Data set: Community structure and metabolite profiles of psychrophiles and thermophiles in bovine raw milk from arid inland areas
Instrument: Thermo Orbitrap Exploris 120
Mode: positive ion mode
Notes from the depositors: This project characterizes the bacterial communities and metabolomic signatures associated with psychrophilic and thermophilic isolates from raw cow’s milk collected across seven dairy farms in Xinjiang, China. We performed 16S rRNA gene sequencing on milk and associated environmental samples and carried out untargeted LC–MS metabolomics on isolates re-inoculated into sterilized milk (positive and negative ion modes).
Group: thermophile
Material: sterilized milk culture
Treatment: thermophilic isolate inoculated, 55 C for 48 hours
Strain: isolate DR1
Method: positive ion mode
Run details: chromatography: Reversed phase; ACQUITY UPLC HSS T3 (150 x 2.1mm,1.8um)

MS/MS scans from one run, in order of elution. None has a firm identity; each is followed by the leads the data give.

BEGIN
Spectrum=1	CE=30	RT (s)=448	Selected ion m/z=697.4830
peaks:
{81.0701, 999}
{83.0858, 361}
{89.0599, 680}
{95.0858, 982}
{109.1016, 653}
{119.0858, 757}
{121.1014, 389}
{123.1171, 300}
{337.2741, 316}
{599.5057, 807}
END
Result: A weak lead: PA 36:4, C39H69O8P, [M+H]+.
Assigned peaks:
  m/z 599.5057 C39H67O4+
  m/z 337.2741 C21H37O3+
  m/z 123.1171 C9H15+
  m/z 121.1014 C9H13+
  m/z 119.0858 C9H11+
  m/z 109.1016 C8H13+
  m/z 95.0858 C7H11+
  m/z 83.0858 C6H11+
  m/z 81.0701 C6H9+

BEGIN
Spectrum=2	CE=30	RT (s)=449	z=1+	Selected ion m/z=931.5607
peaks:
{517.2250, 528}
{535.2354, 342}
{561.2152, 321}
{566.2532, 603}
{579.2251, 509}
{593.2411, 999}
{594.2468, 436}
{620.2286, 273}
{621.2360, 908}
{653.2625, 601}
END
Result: Ion formula probably C56H75N4O8+.
Assigned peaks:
  m/z 653.2625 C36H37N4O8+
  m/z 621.2360 C35H33N4O7+
  m/z 620.2286 C37H34NO8+
  m/z 593.2411 C34H33N4O6+
  m/z 579.2251 C33H31N4O6+
  m/z 566.2532 C33H34N4O5+•
  m/z 561.2152 C33H29N4O5+
  m/z 517.2250 C32H29N4O3+
Candidates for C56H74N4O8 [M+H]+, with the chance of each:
  C=CC1=C(C)C2=NC1=CC1=NC(=C(CC)C1=CO)C=C1N=C3C(=C1C)C(=O)OC(OC)(C(=O)OC)C3=C1NC(=C2)C(C)C1CCC(=O)OCC=C(C)CCCC(C)CCCC(C)CCCC(C)C (16%)
  C=CC1=C(C)C2=NC1=CC1=NC(=C(CC)C1=CO)C=C1N=C(C(C(=O)OC)=C1C)C(C(=O)C(=O)OC)=C1NC(=C2)C(C)C1CCC(=O)OCC=C(C)CCCC(C)CCCC(C)CCCC(C)C (13%)
  something else (71%)

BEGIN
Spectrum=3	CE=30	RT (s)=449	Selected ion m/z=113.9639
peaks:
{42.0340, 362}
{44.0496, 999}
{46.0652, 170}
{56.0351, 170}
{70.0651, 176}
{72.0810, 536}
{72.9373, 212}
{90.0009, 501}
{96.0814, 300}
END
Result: No formula scored well. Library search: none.

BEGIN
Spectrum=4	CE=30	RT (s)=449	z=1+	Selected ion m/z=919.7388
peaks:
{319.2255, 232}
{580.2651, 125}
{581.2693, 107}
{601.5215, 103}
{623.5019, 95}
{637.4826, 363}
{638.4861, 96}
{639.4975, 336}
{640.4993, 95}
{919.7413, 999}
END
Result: Ion formula probably C57H100NaO7+.

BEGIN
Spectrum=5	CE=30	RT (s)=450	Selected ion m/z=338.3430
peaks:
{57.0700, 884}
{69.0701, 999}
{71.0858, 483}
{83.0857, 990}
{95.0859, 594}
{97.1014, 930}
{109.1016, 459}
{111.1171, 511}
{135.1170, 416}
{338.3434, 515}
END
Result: C22H44NO+; most likely C22H43NO as [M+H]+. No structure assigned.
Assigned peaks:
  m/z 338.3434 C22H44NO+ (precursor)
  m/z 135.1170 C10H15+
  m/z 111.1171 C8H15+
  m/z 109.1016 C8H13+
  m/z 97.1014 C7H13+
  m/z 95.0859 C7H11+
  m/z 83.0857 C6H11+
  m/z 71.0858 C5H11+
  m/z 69.0701 C5H9+
  m/z 57.0700 C4H9+

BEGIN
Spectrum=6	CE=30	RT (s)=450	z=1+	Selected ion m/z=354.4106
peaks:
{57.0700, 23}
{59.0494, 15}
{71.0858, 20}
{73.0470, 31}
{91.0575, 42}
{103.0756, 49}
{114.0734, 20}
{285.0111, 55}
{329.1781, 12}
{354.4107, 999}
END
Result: Reads as siloxane background ion.

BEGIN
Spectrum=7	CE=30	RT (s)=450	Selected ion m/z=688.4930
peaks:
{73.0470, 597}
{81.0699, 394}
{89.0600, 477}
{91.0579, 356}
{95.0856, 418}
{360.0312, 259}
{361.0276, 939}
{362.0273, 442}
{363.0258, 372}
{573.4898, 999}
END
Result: Ion formula probably C37H71NO8P+. The spectrum may be mixed.

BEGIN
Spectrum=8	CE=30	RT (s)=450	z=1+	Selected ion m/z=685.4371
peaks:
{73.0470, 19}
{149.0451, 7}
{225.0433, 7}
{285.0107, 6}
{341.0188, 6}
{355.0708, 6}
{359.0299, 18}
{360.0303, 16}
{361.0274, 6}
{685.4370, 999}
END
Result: Reads as siloxane background ion.
